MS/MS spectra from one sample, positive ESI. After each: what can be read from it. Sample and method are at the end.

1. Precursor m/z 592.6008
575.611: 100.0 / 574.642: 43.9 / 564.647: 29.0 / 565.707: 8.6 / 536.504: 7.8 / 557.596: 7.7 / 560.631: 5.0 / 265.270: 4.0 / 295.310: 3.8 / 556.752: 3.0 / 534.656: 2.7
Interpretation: Ion formula probably C39H78NO2+. A better scan would help confirm this. Much of the strong signal is not assigned to this ion. Observed at 64.9 min.

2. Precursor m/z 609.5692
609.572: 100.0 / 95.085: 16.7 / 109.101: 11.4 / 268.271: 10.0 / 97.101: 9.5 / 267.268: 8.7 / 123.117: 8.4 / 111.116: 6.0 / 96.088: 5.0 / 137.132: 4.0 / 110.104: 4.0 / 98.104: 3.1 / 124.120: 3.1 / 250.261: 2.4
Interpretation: Small ions: 109.101 C8H13+, 97.101 C7H13+, 95.085 C7H11+. Observed at 66.1 min.

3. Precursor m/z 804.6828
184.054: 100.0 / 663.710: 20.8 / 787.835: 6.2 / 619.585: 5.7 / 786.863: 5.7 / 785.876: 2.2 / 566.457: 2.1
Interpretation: Ion formula probably C46H95NO7P+. A better scan would help confirm this. Observed at 66.2 min.

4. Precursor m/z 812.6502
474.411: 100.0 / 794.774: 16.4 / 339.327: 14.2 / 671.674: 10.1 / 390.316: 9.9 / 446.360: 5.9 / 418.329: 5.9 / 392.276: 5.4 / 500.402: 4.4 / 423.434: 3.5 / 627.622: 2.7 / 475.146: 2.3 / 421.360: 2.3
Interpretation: Composition C47H91NO7P+; not identified further. A better scan would help confirm this. Observed at 65.6 min.

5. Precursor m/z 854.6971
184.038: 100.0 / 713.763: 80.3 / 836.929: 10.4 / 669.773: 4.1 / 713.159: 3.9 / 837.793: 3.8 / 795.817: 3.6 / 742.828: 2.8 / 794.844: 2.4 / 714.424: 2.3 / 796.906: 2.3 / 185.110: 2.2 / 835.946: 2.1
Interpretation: Ion formula probably C50H97NO7P+. Estimated probability 0.51. Observed at 65.4 min.

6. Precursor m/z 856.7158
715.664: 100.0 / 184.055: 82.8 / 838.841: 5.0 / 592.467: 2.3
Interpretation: Ion formula probably C50H99NO7P+. A better scan would help confirm this. Observed at 66.2 min.

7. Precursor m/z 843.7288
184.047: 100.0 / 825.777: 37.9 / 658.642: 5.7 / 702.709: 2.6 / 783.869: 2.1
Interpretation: Ion formula probably C49H100N2O6P+. A better scan would help confirm this. Observed at 66.2 min.

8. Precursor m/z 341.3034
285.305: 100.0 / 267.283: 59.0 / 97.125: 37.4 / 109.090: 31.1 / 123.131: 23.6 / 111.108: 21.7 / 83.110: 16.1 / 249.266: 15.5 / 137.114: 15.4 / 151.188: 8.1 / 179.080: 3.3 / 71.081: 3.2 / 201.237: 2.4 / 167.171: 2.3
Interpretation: Ion formula probably C21H41O3+. A better scan would help confirm this. Observed at 66.1 min.

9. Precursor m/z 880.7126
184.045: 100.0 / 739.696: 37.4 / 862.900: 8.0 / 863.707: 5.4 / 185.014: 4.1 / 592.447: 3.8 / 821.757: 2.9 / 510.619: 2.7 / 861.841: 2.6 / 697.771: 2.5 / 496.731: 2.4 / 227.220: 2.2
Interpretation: Losses from the precursor: C2H8NO4P to 739.696. Ion formula probably C52H99NO7P+. Observed at 65.4 min.

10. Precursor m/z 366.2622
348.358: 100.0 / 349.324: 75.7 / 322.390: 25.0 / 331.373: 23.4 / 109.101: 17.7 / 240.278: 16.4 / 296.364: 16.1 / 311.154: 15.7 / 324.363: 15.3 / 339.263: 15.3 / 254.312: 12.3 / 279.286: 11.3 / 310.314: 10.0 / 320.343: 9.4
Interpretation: Ion formula probably C21H36NO4+. Observed at 65.7 min.

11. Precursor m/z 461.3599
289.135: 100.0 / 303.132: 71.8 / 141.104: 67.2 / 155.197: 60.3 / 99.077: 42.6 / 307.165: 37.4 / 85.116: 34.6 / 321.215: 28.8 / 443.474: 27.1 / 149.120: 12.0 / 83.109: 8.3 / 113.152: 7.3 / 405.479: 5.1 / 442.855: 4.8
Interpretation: Composition C29H49O4+; not identified further. A better scan would help confirm this. Much of the strong signal is not assigned to this ion. Observed at 65.8 min.

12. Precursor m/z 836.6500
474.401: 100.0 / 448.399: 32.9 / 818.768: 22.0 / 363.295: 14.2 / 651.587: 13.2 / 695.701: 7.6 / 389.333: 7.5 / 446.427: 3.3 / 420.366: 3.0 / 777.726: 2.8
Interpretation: Ion formula probably C49H91NO7P+. A better scan would help confirm this. Observed at 65.6 min.

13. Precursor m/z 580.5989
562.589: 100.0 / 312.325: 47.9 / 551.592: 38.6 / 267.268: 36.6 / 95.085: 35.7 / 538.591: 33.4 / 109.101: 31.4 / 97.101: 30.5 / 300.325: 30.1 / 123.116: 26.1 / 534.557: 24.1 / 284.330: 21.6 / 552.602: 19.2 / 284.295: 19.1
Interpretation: Losses from the precursor: H2O to 562.589, C2H6O to 534.557. Main product ions: 562.589 C38H76NO+, 312.325 C20H42NO+, 267.268 C18H35O+, 95.085 C7H11+. C38H78NO2+; most likely C38H77NO2 as [M+H]+. No structure assigned. Estimated probability 0.87. Observed at 66.3 min.

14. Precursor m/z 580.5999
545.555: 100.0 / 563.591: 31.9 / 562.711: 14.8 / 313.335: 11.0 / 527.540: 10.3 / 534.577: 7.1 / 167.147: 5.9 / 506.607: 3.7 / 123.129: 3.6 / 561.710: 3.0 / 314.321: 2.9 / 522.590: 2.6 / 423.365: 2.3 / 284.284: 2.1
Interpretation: Ion formula probably C38H78NO2+. A better scan would help confirm this. Observed at 65.3 min.

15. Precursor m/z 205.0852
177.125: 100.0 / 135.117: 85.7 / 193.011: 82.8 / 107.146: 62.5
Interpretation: Ion formula probably C12H13O3+. A better scan would help confirm this. Observed at 65.5 min.

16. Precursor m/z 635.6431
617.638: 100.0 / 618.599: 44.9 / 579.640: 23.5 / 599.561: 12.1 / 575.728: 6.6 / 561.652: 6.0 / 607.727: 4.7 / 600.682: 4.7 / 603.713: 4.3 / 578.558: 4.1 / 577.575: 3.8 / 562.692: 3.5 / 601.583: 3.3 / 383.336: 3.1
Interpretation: Reads as inorganic or metal-containing ion. Estimated probability 0.65. Observed at 65.7 min.

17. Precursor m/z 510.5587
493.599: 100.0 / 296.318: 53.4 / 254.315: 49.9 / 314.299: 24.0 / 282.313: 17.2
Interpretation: Composition C34H72NO+; not identified further. A better scan would help confirm this. Observed at 65.6 min.

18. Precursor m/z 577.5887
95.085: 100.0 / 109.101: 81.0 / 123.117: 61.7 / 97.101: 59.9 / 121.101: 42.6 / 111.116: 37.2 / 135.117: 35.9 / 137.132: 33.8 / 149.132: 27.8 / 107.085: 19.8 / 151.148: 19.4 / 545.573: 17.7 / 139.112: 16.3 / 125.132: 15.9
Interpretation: Fragments: 123.117 C9H15+, 109.101 C8H13+, 97.101 C7H13+, 95.085 C7H11+. C39H77O2+; most likely C39H76O2 as [M+H]+. No structure assigned. Estimated probability 0.77. Observed at 66.2 min.

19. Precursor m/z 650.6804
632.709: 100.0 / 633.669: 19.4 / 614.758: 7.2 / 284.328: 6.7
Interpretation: Reads as inorganic or metal-containing ion. Estimated probability 0.65. Observed at 65.9 min.

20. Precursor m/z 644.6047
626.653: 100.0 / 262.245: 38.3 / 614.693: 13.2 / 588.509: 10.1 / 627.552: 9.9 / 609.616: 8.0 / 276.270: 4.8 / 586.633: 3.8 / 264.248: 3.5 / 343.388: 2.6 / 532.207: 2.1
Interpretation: Reads as inorganic or metal-containing ion. Estimated probability 0.65. Observed at 66.1 min.

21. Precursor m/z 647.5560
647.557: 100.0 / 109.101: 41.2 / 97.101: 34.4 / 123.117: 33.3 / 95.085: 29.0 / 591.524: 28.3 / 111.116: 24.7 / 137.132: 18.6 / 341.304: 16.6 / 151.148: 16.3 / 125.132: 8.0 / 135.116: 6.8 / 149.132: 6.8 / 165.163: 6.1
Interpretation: Ion formula probably C39H76NaO5+. Observed at 66.1 min.

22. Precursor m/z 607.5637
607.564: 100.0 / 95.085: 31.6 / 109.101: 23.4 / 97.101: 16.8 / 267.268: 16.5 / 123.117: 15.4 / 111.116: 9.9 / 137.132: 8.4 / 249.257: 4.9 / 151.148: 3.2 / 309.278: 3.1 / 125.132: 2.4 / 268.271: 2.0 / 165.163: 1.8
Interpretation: Fragment formulas: 109.101 C8H13+, 97.101 C7H13+, 95.085 C7H11+. Composition C39H75O4+; not identified further. Likely class: Glycerolipids. Estimated probability 1.00. Observed at 66.0 min.

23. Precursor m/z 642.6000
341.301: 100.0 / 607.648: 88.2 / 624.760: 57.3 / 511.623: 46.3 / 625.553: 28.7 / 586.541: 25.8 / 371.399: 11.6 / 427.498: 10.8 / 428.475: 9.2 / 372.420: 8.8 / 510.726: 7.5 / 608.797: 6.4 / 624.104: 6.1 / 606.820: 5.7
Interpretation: Ion formula probably C39H80NO5+. Much of the strong signal is not assigned to this ion. Observed at 66.0 min.

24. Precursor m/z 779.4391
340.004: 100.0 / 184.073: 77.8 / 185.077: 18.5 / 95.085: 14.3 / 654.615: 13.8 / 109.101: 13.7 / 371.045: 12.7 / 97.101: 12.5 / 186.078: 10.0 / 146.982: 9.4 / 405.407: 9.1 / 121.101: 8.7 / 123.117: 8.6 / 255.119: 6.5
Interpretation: Small ions: 109.101 C8H13+, 97.101 C7H13+, 95.085 C7H11+. Observed at 65.5 min.

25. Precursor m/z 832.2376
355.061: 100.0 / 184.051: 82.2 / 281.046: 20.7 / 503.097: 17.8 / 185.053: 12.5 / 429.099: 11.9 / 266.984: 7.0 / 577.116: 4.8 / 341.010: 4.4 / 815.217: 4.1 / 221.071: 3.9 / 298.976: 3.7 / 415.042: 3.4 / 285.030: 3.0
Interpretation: Reads as siloxane background ion. A better scan would help confirm this. Estimated probability 0.93. Observed at 66.0 min.

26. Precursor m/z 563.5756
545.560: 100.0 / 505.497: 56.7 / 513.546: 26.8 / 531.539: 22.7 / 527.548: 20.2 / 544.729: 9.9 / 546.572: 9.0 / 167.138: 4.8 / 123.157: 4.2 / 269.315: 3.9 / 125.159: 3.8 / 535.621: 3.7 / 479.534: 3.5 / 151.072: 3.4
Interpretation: Composition C38H75O2+; not identified further. A better scan would help confirm this. Observed at 65.8 min.

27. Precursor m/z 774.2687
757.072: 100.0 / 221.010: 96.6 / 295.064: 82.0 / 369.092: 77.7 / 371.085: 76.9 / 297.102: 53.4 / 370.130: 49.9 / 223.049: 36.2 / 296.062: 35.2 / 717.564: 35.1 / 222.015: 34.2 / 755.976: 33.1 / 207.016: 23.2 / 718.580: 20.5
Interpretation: Reads as siloxane background ion. A better scan would help confirm this. Estimated probability 0.93. Observed at 66.2 min.

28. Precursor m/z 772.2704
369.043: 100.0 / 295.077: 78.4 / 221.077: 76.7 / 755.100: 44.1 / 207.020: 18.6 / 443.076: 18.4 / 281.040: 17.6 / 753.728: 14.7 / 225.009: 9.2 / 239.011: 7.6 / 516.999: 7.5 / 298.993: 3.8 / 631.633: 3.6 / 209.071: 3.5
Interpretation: Reads as siloxane background ion. A better scan would help confirm this. Estimated probability 0.93. Observed at 66.2 min.

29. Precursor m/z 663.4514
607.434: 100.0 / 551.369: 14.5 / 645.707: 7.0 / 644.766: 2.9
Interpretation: Composition C42H64O4P+; not identified further. A better scan would help confirm this. Much of the strong signal is not assigned to this ion. Observed at 65.6 min.

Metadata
Organism: Homo sapiens
Instrument: LTQ Orbitrap Velos
Material: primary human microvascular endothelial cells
Treatment: mock infection
Extract: MPLEx chloroform phase (lipids)
Method: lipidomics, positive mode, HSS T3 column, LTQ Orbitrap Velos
Time: 12 h
Study: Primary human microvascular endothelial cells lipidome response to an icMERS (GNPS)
Keywords: omics, lipidomics, MERS-CoV
